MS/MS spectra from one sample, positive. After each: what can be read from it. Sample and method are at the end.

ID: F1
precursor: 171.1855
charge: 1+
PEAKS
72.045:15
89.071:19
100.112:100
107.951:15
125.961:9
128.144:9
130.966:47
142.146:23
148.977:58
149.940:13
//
Composition C10H23N2+; not identified further. A better scan would help confirm this. Some main peaks are unassigned, so the spectrum may be mixed. Retention time: 2.0 min.

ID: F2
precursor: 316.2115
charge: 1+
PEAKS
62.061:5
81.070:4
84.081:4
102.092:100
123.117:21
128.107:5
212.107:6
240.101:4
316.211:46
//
C16H30NO5+; most likely C16H29NO5 as [M+H]+. No structure assigned. Class: Fatty Acyls. Estimated probability 0.89. Retention time: 2.1 min.
Peaks:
  316.211 C16H30NO5+ precursor
  128.107 C7H14NO+ loss of C9H16O4
  123.117 C9H15+ loss of C7H15NO5
  102.092 C5H12NO+
  84.081 C5H10N+
  81.070 C6H9+
  62.061 C2H8NO+
Possible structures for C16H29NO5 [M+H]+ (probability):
  COC(=O)CCC(=O)OCCN1C(C)(C)CC(O)CC1(C)C: 11%
  CC1(C)CC(OC(=O)CCCC(=O)O)CC(C)(C)N1CCO (in silico): 3%
  COC(=O)CCC(=O)OC1CC(C)(C)N(CCO)C(C)(C)C1 (in silico): 3%
  none of these: 83%

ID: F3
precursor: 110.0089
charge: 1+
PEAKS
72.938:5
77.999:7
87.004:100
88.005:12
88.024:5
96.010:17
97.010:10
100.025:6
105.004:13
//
Reads as magnesium adduct ion (MgC3H4NO2+). Estimated probability 0.94. Retention time: 2.1 min.

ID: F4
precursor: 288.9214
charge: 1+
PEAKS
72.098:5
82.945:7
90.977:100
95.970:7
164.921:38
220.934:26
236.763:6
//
Reads as inorganic or metal-containing ion. Estimated probability 0.80. Retention time: 2.1 min.

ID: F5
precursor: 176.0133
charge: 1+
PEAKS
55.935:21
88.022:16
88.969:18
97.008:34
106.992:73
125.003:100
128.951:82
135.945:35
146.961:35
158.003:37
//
Reads as inorganic or metal-containing ion. A better scan would help confirm this. Estimated probability 0.78. Retention time: 2.1 min.

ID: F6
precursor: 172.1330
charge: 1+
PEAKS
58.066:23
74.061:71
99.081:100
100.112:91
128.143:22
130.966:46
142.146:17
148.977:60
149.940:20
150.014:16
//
C9H18NO2+; most likely C9H17NO2 as [M+H]+. No structure assigned. Estimated probability 0.84. Retention time: 2.1 min.
Peaks:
  128.143 C8H18N+ loss of CO2
  100.112 C6H14N+ loss of C3H4O2
  99.081 C6H11O+ loss of C3H7NO
  74.061 C3H8NO+ loss of C6H10O
  58.066 C3H8N+ loss of C6H10O2

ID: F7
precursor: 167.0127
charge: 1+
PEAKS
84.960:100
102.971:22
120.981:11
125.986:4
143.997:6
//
Reads as inorganic or metal-containing ion. Estimated probability 0.80. Retention time: 2.1 min.

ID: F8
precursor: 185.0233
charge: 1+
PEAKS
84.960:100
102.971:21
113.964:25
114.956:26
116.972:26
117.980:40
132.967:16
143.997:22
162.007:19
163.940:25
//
Reads as inorganic or metal-containing ion. Estimated probability 0.80. Retention time: 2.2 min.

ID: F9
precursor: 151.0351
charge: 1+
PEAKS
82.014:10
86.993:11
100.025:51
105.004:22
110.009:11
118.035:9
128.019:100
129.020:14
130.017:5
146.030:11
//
Reads as magnesium adduct ion (MgC5H7N2O2+). Estimated probability 0.79. Retention time: 2.2 min.

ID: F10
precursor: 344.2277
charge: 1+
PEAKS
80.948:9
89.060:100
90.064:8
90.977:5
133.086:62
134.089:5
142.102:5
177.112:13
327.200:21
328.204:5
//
[M+NH4]+ of C14H30O8; best candidate, uncertain: heptaethylene glycol, OCCOCCOCCOCCOCCOCCOCCO. This ion alone may not settle the call. Estimated probability 0.58. Retention time: 2.2 min.
Peaks:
  177.112 C8H17O4+ loss of C6H17NO4
  133.086 C6H13O3+
  89.060 C4H9O2+

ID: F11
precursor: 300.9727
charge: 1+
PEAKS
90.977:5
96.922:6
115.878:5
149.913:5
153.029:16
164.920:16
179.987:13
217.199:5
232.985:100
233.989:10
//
Reads as inorganic or metal-containing ion. Estimated probability 0.80. Retention time: 2.2 min.

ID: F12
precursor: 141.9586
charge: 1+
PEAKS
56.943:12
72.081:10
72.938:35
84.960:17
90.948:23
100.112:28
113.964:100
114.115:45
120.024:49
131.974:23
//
Reads as inorganic or metal-containing ion. Estimated probability 0.80. Retention time: 2.3 min.

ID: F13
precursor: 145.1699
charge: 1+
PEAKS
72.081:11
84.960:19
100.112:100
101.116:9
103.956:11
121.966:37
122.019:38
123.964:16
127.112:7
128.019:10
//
C8H21N2+; most likely C8H20N2 as [M+H]+. No structure assigned. Some main peaks are unassigned, so the spectrum may be mixed. Retention time: 2.3 min.

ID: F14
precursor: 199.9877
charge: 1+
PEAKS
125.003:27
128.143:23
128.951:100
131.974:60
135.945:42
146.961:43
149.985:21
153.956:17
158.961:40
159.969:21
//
Reads as inorganic or metal-containing ion. Estimated probability 0.80. Retention time: 2.3 min.

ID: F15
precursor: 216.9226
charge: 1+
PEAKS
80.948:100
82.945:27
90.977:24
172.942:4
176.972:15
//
Reads as salt cluster ion (C2O2ClF3Na3+). Estimated probability 0.97. Retention time: 2.3 min.

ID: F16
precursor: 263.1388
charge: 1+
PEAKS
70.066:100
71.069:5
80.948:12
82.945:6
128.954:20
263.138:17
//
Likely Prolylyphenylalanine, O=C(O)C(Cc1ccccc1)NC(=O)C1CCCN1 or a close isomer (C14H18N2O3, [M+H]+). Class: Carboxylic acids and derivatives. Estimated probability 0.76. Retention time: 2.3 min.
Peaks:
  263.138 C14H19N2O3+ precursor
  70.066 C4H8N+ loss of C10H11NO3
Possible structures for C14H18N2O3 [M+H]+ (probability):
  Prolylyphenylalanine, O=C(O)C(Cc1ccccc1)NC(=O)C1CCCN1: 76%
  none of these: 24%

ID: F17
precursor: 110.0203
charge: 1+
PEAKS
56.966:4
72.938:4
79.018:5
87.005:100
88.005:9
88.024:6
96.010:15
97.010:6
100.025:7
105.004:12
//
Reads as magnesium adduct ion (MgC2H4N3O+). Estimated probability 0.91. Retention time: 2.3 min.

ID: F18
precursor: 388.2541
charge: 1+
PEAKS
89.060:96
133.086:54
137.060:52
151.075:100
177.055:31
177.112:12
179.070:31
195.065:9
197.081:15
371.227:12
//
[M+NH4]+ of C16H34O9; best candidate, uncertain: Octaethylene glycol, OCCOCCOCCOCCOCCOCCOCCOCCO. A better scan would help confirm this. Estimated probability 0.66. Retention time: 2.3 min.
Peaks:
  371.227 C16H35O9+ loss of NH3
  197.081 C10H13O4+ loss of C6H25NO5
  195.065 C10H11O4+ loss of C6H27NO5
  179.070 C10H11O3+
  177.112 C8H17O4+
  177.055 C10H9O3+
  151.075 C9H11O2+
  137.060 C8H9O2+
  133.086 C6H13O3+
  89.060 C4H9O2+
Possible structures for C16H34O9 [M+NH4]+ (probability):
  Octaethylene glycol, OCCOCCOCCOCCOCCOCCOCCOCCO: 66%
  none of these: 34%

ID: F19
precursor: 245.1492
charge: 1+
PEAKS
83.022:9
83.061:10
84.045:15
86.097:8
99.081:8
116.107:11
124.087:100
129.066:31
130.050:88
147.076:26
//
[M+H]+ of C11H20N2O4; best candidate, uncertain: hexanoylglutamine, CCCCCC(=O)NC(CCC(N)=O)C(=O)O. Class: Carboxylic acids and derivatives. Estimated probability 0.55. Retention time: 2.4 min.
Peaks:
  147.076 C5H11N2O3+ loss of C6H10O
  130.050 C5H8NO3+ loss of C6H13NO
  129.066 C5H9N2O2+ loss of C6H12O2
  116.107 C6H14NO+ loss of C5H7NO3
  99.081 C6H11O+ loss of C5H10N2O3
  86.097 C5H12N+ loss of C6H9NO4
  84.045 C4H6NO+ loss of C7H15NO3
  83.061 C4H7N2+ loss of C7H14O4
Possible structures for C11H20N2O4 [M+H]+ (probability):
  hexanoylglutamine, CCCCCC(=O)NC(CCC(N)=O)C(=O)O: 55%
  isocaproylglutamine, CC(C)CCC(=O)NC(CCC(N)=O)C(=O)O: 5%
  none of these: 40%

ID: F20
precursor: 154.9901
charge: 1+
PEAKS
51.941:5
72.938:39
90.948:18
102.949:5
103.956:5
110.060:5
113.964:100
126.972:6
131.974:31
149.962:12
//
Reads as inorganic or metal-containing ion. Estimated probability 0.80. Retention time: 2.4 min.

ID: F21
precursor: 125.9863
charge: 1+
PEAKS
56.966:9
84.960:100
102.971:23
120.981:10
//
Reads as calcium adduct ion (CaC3H4NO2+). Estimated probability 0.65. Retention time: 2.4 min.

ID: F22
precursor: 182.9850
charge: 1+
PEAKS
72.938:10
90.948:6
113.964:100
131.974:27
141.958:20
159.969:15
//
Reads as inorganic or metal-containing ion. Estimated probability 0.80. Retention time: 2.5 min.

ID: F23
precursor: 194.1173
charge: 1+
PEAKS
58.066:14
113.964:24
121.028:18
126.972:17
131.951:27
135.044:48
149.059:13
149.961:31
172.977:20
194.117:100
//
Composition C11H16NO2+; not identified further. A better scan would help confirm this. Retention time: 2.5 min.

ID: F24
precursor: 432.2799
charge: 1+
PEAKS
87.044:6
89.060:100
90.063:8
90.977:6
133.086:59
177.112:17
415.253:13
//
Likely Nonaethylene glycol, OCCOCCOCCOCCOCCOCCOCCOCCOCCO (C18H38O10, [M+NH4]+). Class: Organooxygen compounds. Estimated probability 0.86. Retention time: 2.5 min.
Peaks:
  415.253 C18H39O10+ loss of NH3
  177.112 C8H17O4+ (piece *CCOCCOCCOCCO)
  133.086 C6H13O3+ (piece *CCOCCOCCO)
  89.060 C4H9O2+ (piece *CCOCCO)
  87.044 C4H7O2+
Possible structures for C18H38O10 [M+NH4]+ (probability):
  Nonaethylene glycol, OCCOCCOCCOCCOCCOCCOCCOCCOCCO: 86%
  none of these: 14%

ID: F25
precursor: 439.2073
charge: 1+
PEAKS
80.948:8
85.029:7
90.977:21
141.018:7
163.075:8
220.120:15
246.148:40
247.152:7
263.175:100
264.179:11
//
Precursor loses C6H8O6 to 263.175. By mass alone: 141.018 C6H5O4+, 85.029 C4H5O2+. Ranked ion formulas (unconfirmed): C21H31N2O8+ 0.18. Retention time: 2.5 min.

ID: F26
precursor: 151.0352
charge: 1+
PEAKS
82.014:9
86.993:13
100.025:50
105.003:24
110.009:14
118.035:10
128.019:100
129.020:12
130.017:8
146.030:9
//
Reads as magnesium adduct ion (MgC5H7N2O2+). Estimated probability 0.79. Retention time: 2.5 min.

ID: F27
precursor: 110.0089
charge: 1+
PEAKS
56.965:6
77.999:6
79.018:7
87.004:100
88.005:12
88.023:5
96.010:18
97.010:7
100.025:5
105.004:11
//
Reads as magnesium adduct ion (MgC3H4NO2+). Estimated probability 0.94. Retention time: 2.5 min.

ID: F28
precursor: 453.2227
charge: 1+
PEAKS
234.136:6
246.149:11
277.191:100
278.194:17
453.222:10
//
C22H33N2O8+; most likely C22H32N2O8 as [M+H]+. No structure assigned. Estimated probability 0.79. Retention time: 2.5 min.
Peaks:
  453.222 C22H33N2O8+ precursor
  277.191 C16H25N2O2+ loss of C6H8O6
  246.149 C15H20NO2+
Possible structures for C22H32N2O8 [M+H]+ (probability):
  CNCCCC(C#N)(c1ccc(OC2OC(C(=O)O)C(O)C(O)C2O)c(OC)c1)C(C)C (in silico): 14%
  CNCCCC(C#N)(c1ccc(OC)c(OC2OC(C(=O)O)C(O)C(O)C2O)c1)C(C)C (in silico): 3%
  none of these: 83%

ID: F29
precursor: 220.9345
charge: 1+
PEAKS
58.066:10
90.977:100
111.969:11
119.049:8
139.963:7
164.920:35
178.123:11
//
Reads as inorganic or metal-containing ion. Estimated probability 0.80. Retention time: 2.6 min.

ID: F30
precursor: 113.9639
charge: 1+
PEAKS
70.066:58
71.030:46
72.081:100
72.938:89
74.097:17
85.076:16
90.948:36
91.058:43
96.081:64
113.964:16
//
Not annotated. Retention time: 2.6 min.

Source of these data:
Species: Homo sapiens
Acquired on: Q Exactive
Material: blood plasma
Study: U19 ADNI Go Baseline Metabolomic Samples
